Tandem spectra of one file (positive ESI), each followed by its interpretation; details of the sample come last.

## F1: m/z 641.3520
300.118: 1.00 (C12H18N3O6+),
229.154: 0.73 (C11H21N2O3+),
413.204: 0.47 (C18H29N4O7+),
385.209: 0.24,
213.087: 0.21,
641.353: 0.19 (C29H49N6O10+ precursor),
282.107: 0.16 (C12H16N3O5+),
301.123: 0.15,
230.158: 0.12,
386.210: 0.09,
414.208: 0.09,
326.169: 0.08 (C15H24N3O5+),
185.093: 0.07,
183.150: 0.07,
136.077: 0.05,
157.098: 0.05,
395.190: 0.04,
298.175: 0.04
ID: C29H49N6O10+; most likely C29H48N6O10 as [M+H]+. No structure assigned. RT = 3.2 min

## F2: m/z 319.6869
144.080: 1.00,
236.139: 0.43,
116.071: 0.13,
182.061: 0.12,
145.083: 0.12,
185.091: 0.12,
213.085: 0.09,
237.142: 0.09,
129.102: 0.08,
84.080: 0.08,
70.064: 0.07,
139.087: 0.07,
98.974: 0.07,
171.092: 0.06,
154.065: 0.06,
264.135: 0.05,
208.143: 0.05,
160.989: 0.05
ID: Fragments with one fitting formula: 116.071 C5H10NO2+, 84.080 C5H10N+, 70.064 C4H8N+. Formula: undetermined. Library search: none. RT = 3.3 min

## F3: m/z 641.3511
300.119: 1.00,
229.154: 0.67 (C11H21N2O3+),
413.202: 0.38 (C18H29N4O7+),
641.351: 0.26 (C29H49N6O10+ precursor),
213.085: 0.26 (C9H13N2O4+),
385.209: 0.23,
326.173: 0.17 (C20H24NO3+),
301.122: 0.14,
282.107: 0.10 (C12H16N3O5+),
395.196: 0.10,
157.098: 0.09,
185.091: 0.07 (C8H13N2O3+),
386.212: 0.07,
264.135: 0.06,
249.161: 0.06 (C19H21+),
86.096: 0.06 (C5H12N+),
230.155: 0.06,
414.206: 0.05
ID: C29H49N6O10+; most likely C29H48N6O10 as [M+H]+. No structure assigned. RT = 3.3 min

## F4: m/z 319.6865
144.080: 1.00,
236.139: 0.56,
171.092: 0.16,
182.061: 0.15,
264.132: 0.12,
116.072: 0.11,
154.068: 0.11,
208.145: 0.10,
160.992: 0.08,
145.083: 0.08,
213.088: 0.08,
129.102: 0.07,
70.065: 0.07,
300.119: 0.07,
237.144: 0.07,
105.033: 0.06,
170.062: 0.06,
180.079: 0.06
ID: Fragments with one fitting formula: 70.065 C4H8N+. Formula: undetermined. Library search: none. RT = 3.3 min

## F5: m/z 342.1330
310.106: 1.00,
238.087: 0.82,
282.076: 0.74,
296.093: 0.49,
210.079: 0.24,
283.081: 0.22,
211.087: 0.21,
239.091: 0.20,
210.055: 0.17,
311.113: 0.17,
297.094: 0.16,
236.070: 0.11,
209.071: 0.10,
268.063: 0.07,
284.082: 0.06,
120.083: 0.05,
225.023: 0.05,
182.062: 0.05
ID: Composition C19H20NO5+; not identified further. RT = 3.3 min

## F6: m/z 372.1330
211.086: 1.00 (C13H11N2O+),
210.079: 0.74 (C13H10N2O+•),
372.133: 0.67 (C20H17F3N3O+ precursor),
212.092: 0.18,
157.076: 0.14,
84.081: 0.12 (C5H10N+),
296.097: 0.11,
253.045: 0.10 (C16H7F2O+),
157.100: 0.10 (C12H13+),
334.163: 0.10,
272.937: 0.09,
107.047: 0.08,
274.114: 0.07,
268.106: 0.07,
210.805: 0.07,
130.087: 0.07,
294.178: 0.07,
237.068: 0.06
ID: Tentatively O=C(Nc1cccc(C(F)(F)F)c1)c1ccccc1NCc1ccncc1 (C20H16F3N3O, [M+H]+). This scan alone may not settle the call. RT = 3.3 min.
Ranked candidates for C20H16F3N3O [M+H]+: 0.52 O=C(Nc1cccc(C(F)(F)F)c1)c1ccccc1NCc1ccncc1; 0.48 something else

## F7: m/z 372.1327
211.087: 1.00 (C13H11N2O+),
372.130: 0.63 (C20H17F3N3O+ precursor),
210.080: 0.43,
212.089: 0.17,
209.072: 0.16,
182.081: 0.09,
86.096: 0.08 (C5H12N+),
88.039: 0.08,
237.068: 0.08,
357.110: 0.08,
272.940: 0.07,
132.082: 0.07 (C6H11FNO+),
193.074: 0.07 (C13H9N2+),
197.072: 0.07,
253.189: 0.06,
223.086: 0.06 (C14H11N2O+),
233.072: 0.06,
230.143: 0.06
ID: Tentatively O=C(Nc1cccc(C(F)(F)F)c1)c1ccccc1NCc1ccncc1 (C20H16F3N3O, [M+H]+). This scan alone may not settle the call. RT = 3.3 min.
Ranked candidates for C20H16F3N3O [M+H]+: 0.59 O=C(Nc1cccc(C(F)(F)F)c1)c1ccccc1NCc1ccncc1; 0.41 something else

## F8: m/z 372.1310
211.085: 1.00 (C13H11N2O+),
210.079: 0.71 (C13H10N2O+•),
372.132: 0.59 (C20H17F3N3O+ precursor),
182.083: 0.18,
212.092: 0.14,
209.073: 0.11,
223.087: 0.09 (C14H11N2O+),
129.103: 0.09,
239.086: 0.08,
134.027: 0.07,
84.042: 0.07,
221.069: 0.07 (C14H9N2O+),
168.090: 0.06,
144.080: 0.06 (C10H10N+),
88.025: 0.06,
253.043: 0.05,
225.064: 0.05 (C11H8F3N2+),
251.084: 0.05
ID: Tentatively O=C(Nc1cccc(C(F)(F)F)c1)c1ccccc1NCc1ccncc1 (C20H16F3N3O, [M+H]+). This scan alone may not settle the call. RT = 3.4 min.
Ranked candidates for C20H16F3N3O [M+H]+: 0.64 O=C(Nc1cccc(C(F)(F)F)c1)c1ccccc1NCc1ccncc1; 0.36 something else

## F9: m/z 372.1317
211.086: 1.00 (C13H11N2O+),
210.078: 0.76 (C13H10N2O+•),
372.132: 0.29 (C20H17F3N3O+ precursor),
221.070: 0.28 (C14H9N2O+),
209.072: 0.16,
212.092: 0.15,
182.082: 0.12 (C12H10N2+•),
120.082: 0.11 (C5H11FNO+),
252.088: 0.08,
104.108: 0.07,
357.107: 0.07,
140.050: 0.07 (C7H7FNO+),
157.084: 0.07,
253.098: 0.07,
290.950: 0.06,
144.079: 0.06 (C10H10N+),
91.054: 0.06 (C7H7+),
286.126: 0.06
ID: Tentatively O=C(Nc1cccc(C(F)(F)F)c1)c1ccccc1NCc1ccncc1 (C20H16F3N3O, [M+H]+). This scan alone may not settle the call. RT = 3.5 min.
Ranked candidates for C20H16F3N3O [M+H]+: 0.57 O=C(Nc1cccc(C(F)(F)F)c1)c1ccccc1NCc1ccncc1; 0.43 something else

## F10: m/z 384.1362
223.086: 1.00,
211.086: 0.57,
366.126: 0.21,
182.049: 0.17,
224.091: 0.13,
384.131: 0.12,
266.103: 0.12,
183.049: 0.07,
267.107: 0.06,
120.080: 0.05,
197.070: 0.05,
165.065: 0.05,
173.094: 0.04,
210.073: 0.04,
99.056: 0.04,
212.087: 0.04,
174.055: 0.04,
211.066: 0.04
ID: Losses from the precursor: H2O to 366.126. Fragments with one fitting formula: 120.080 C8H10N+. Formula: undetermined. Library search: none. RT = 3.6 min

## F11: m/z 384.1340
223.086: 1.00 (C14H11N2O+),
211.086: 0.56 (C13H11N2O+),
384.133: 0.14 (C23H18N3O3+ precursor),
224.092: 0.14,
366.119: 0.13,
367.127: 0.10,
212.088: 0.08,
369.111: 0.06,
139.049: 0.04 (C6H7N2O2+),
288.121: 0.04,
243.083: 0.04,
170.121: 0.04,
206.033: 0.04,
60.045: 0.04,
195.091: 0.04,
95.087: 0.03,
325.139: 0.03,
174.056: 0.03
ID: Best ion formula, uncertain: C23H18N3O3+. This scan alone may not settle the call. RT = 3.6 min

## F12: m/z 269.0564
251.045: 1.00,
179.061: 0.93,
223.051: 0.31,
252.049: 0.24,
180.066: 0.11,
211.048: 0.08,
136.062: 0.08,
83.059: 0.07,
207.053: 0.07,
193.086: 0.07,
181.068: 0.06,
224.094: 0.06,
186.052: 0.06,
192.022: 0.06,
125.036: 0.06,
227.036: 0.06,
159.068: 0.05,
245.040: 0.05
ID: Best ion formula, uncertain: C14H9N2O4+. This scan alone may not settle the call. RT = 3.6 min

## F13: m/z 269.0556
179.060: 1.00 (C12H7N2+),
251.045: 0.74,
223.051: 0.20,
252.053: 0.14 (C14H8N2O3+•),
211.050: 0.12 (C12H7N2O2+),
130.091: 0.06,
225.025: 0.06,
210.082: 0.06,
194.048: 0.06,
167.058: 0.06,
269.054: 0.05 (C14H9N2O4+ precursor),
155.016: 0.05,
224.053: 0.05,
177.017: 0.04 (C9H5O4+),
61.009: 0.04,
240.197: 0.04,
120.078: 0.04,
84.080: 0.04
ID: Likely Phenazine-1,6-dicarboxylic acid, O=C(O)c1cccc2nc3c(C(=O)O)cccc3nc12 (C14H8N2O4, [M+H]+). Likely class: Diazanaphthalenes. RT = 3.7 min.
Ranked candidates for C14H8N2O4 [M+H]+: 0.75 Phenazine-1,6-dicarboxylic acid, O=C(O)c1cccc2nc3c(C(=O)O)cccc3nc12; 0.25 something else

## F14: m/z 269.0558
179.061: 1.00 (C12H7N2+),
251.045: 0.69,
223.051: 0.17,
180.065: 0.10,
252.049: 0.07,
210.081: 0.06,
211.048: 0.04 (C12H7N2O2+),
211.085: 0.04,
253.052: 0.04,
224.045: 0.04,
207.058: 0.04,
146.980: 0.04,
156.035: 0.04,
252.082: 0.04,
223.135: 0.03,
250.061: 0.03,
112.086: 0.03,
181.068: 0.03
ID: [M+H]+ of C14H8N2O4; a weak lead is Phenazine-1,6-dicarboxylic acid, O=C(O)c1cccc2nc3c(C(=O)O)cccc3nc12 or something close to it. This scan alone may not settle the call. RT = 3.7 min.
Ranked candidates for C14H8N2O4 [M+H]+: 0.18 Phenazine-1,6-dicarboxylic acid, O=C(O)c1cccc2nc3c(C(=O)O)cccc3nc12; 0.04 phenazine-1,4-dicarboxylic acid, O=C(O)c1ccc(C(=O)O)c2nc3ccccc3nc12; 0.04 phenazine-1,8-dicarboxylic acid, O=C(O)c1ccc2nc3cccc(C(=O)O)c3nc2c1; 0.03 phenazine-1,9-dicarboxylic acid, O=C(O)c1cccc2nc3cccc(C(=O)O)c3nc12; 0.71 something else

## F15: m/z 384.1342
223.086: 1.00 (C14H11N2O+),
211.086: 0.46 (C13H11N2O+),
366.125: 0.25,
384.133: 0.19 (C23H18N3O3+ precursor),
212.090: 0.12,
224.089: 0.09,
174.055: 0.04 (C10H8NO2+),
211.063: 0.04,
221.075: 0.04,
367.123: 0.03,
366.159: 0.02,
184.116: 0.02,
346.158: 0.02,
84.046: 0.02,
81.068: 0.02,
208.092: 0.02,
299.142: 0.02,
232.167: 0.02
ID: Best ion formula, uncertain: C23H18N3O3+. This scan alone may not settle the call. RT = 3.7 min

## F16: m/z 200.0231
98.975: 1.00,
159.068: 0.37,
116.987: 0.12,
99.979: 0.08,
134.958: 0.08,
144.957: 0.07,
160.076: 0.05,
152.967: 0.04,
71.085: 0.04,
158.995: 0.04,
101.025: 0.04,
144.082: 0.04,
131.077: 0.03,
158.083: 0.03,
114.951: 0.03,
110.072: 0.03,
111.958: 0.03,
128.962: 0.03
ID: Reads as inorganic or metal-containing ion. RT = 3.7 min

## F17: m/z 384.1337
223.086: 1.00 (C14H11N2O+),
211.087: 0.46 (C13H11N2O+),
366.123: 0.18 (C23H16N3O2+),
224.090: 0.16,
384.134: 0.14 (C23H18N3O3+ precursor),
212.091: 0.07,
367.123: 0.04,
221.071: 0.03,
253.101: 0.02,
156.074: 0.02,
196.063: 0.02,
210.083: 0.02,
159.090: 0.02,
382.176: 0.02,
369.109: 0.02,
174.055: 0.02,
84.042: 0.01,
351.106: 0.01
ID: Best ion formula, uncertain: C23H18N3O3+. This scan alone may not settle the call. RT = 3.7 min

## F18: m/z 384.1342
223.086: 1.00 (C14H11N2O+),
211.087: 0.49 (C13H11N2O+),
224.090: 0.17,
366.124: 0.15 (C23H16N3O2+),
384.134: 0.14 (C23H18N3O3+ precursor),
212.090: 0.08,
367.126: 0.04,
174.055: 0.04,
221.072: 0.03,
369.109: 0.03,
351.097: 0.01,
120.082: 0.01,
183.093: 0.01,
254.102: 0.01,
213.090: 0.01,
180.072: 0.01,
229.076: 0.01,
253.099: 0.01
ID: Best ion formula, uncertain: C23H18N3O3+. This scan alone may not settle the call. RT = 3.8 min

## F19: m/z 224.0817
179.061: 1.00 (C12H7N2+),
207.055: 0.73 (C13H7N2O+),
208.059: 0.12,
224.083: 0.07 (C13H10N3O+ precursor),
180.066: 0.06,
153.045: 0.05,
152.059: 0.05,
118.013: 0.04,
179.083: 0.04,
101.873: 0.03,
82.997: 0.03,
174.091: 0.03,
149.076: 0.03,
170.060: 0.03,
102.056: 0.03,
140.920: 0.03,
149.987: 0.03,
202.165: 0.03
ID: Likely phenazine-1-carboxamide, NC(=O)c1cccc2nc3ccccc3nc12 (C13H9N3O, [M+H]+). Likely class: Diazanaphthalenes. This scan alone may not settle the call. RT = 3.8 min.
Ranked candidates for C13H9N3O [M+H]+: 0.89 phenazine-1-carboxamide, NC(=O)c1cccc2nc3ccccc3nc12; 0.11 something else

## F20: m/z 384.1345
223.087: 1.00 (C14H11N2O+),
211.086: 0.63 (C13H11N2O+),
224.090: 0.19,
384.134: 0.18 (C23H18N3O3+ precursor),
366.125: 0.15,
212.090: 0.08,
174.055: 0.03,
367.126: 0.03,
225.091: 0.02,
351.103: 0.02,
221.071: 0.02,
369.111: 0.01,
183.092: 0.01,
195.092: 0.01,
196.063: 0.01,
341.121: 0.01,
84.082: 0.01
ID: Best ion formula, uncertain: C23H18N3O3+. This scan alone may not settle the call. RT = 3.8 min

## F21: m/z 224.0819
179.060: 1.00 (C12H7N2+),
207.054: 0.88 (C13H7N2O+),
180.064: 0.14,
152.051: 0.05,
102.969: 0.05,
140.960: 0.04,
181.074: 0.04 (C12H9N2+),
98.978: 0.03,
93.070: 0.03,
170.066: 0.03,
77.037: 0.03,
138.095: 0.03,
182.080: 0.03,
119.084: 0.03,
136.007: 0.03,
176.942: 0.03,
132.079: 0.03,
208.063: 0.03
ID: Likely phenazine-1-carboxamide, NC(=O)c1cccc2nc3ccccc3nc12 (C13H9N3O, [M+H]+). Likely class: Diazanaphthalenes. This scan alone may not settle the call. RT = 3.8 min.
Ranked candidates for C13H9N3O [M+H]+: 0.88 phenazine-1-carboxamide, NC(=O)c1cccc2nc3ccccc3nc12; 0.12 something else

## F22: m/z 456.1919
410.152: 1.00 (C22H21FN3O4+),
310.107: 0.52,
411.154: 0.40,
238.087: 0.35 (C12H13FNO3+),
311.108: 0.11,
407.195: 0.11 (C24H27N2O4+),
86.097: 0.09 (C5H12N+),
211.084: 0.09,
282.074: 0.09,
422.220: 0.09,
147.079: 0.09 (C10H11O+),
210.080: 0.08,
211.063: 0.07,
110.069: 0.07,
239.090: 0.07,
454.253: 0.06,
383.164: 0.06 (C23H24FO4+),
223.090: 0.06 (C16H12F+)
ID: Best ion formula, uncertain: C24H27FN3O5+. This scan alone may not settle the call. RT = 3.8 min

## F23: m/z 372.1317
211.086: 1.00 (C13H11N2O+),
210.078: 0.75 (C13H10N2O+•),
372.132: 0.43 (C20H17F3N3O+ precursor),
212.088: 0.14,
182.084: 0.12,
97.102: 0.10,
209.068: 0.09,
268.107: 0.09,
197.072: 0.08,
211.063: 0.08,
268.088: 0.08 (C15H11FN3O+),
120.081: 0.07,
114.094: 0.07,
110.073: 0.07,
208.054: 0.07,
183.089: 0.06,
105.068: 0.06 (C8H9+),
160.074: 0.06 (C10H10NO+)
ID: Best ion formula, uncertain: C20H17F3N3O+. RT = 3.9 min.
Ranked candidates for C20H16F3N3O [M+H]+: 0.40 O=C(Nc1cccc(C(F)(F)F)c1)c1ccccc1NCc1ccncc1; 0.60 something else

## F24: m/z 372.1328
211.085: 1.00 (C13H11N2O+),
210.078: 0.86 (C13H10N2O+•),
372.133: 0.64 (C20H17F3N3O+ precursor),
212.091: 0.26,
182.083: 0.16,
357.110: 0.10,
272.935: 0.10,
84.081: 0.10 (C5H10N+),
97.034: 0.09,
181.078: 0.09 (C9H10FN2O+),
313.979: 0.08,
115.073: 0.08,
192.091: 0.08 (C10H11FN3+),
251.077: 0.07 (C13H10F3N2+),
129.109: 0.07,
197.069: 0.07 (C12H9N2O+),
276.102: 0.07,
210.114: 0.07
ID: Best ion formula, uncertain: C20H17F3N3O+. This scan alone may not settle the call. RT = 3.9 min.
Ranked candidates for C20H16F3N3O [M+H]+: 0.29 O=C(Nc1cccc(C(F)(F)F)c1)c1ccccc1NCc1ccncc1; 0.71 something else

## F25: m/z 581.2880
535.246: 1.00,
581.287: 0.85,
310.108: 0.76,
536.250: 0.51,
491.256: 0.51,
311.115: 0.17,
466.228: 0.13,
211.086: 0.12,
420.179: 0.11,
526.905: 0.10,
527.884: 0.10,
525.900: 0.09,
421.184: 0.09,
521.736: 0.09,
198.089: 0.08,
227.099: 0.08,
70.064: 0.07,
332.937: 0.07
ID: Losses from the precursor: C2H6O to 535.246. Fragments with one fitting formula: 70.064 C4H8N+. Formula: undetermined. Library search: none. RT = 4.1 min

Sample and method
Organism or sample type: Pseudomonas aeruginosa
MS platform: impact
Study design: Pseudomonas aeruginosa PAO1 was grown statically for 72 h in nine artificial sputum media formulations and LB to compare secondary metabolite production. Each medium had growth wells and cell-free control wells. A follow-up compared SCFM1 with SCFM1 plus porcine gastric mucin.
Medium: ASMDM artificial sputum medium
Porcine gastric mucin % w/v: 1
Strain: PAO1
Setting: static 24-well plate, 37 C
Time: 72 h
Title: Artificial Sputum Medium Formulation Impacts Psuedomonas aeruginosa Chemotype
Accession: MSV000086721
